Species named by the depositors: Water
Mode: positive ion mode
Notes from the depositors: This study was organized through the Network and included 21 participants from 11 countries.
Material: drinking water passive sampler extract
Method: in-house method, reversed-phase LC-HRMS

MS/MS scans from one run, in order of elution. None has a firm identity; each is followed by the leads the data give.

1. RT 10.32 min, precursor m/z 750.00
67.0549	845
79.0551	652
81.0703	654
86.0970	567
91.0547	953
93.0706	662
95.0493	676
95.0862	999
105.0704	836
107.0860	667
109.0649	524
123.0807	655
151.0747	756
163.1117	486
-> By mass alone: 163.1117 C11H15O+, 109.0649 C7H9O+, 107.0860 C8H11+, 105.0704 C8H9+, 95.0493 C6H7O+, 91.0547 C7H7+, 81.0703 C6H9+. Possible markers: 91.0547 (benzyl or tropylium).

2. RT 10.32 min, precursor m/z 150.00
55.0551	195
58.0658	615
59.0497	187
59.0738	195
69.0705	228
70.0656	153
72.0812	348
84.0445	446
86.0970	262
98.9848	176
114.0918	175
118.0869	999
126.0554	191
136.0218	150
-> Unknown.

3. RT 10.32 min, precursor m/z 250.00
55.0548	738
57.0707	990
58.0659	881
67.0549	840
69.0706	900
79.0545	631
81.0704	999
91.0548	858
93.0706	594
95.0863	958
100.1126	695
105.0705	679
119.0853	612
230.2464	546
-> Not annotated.
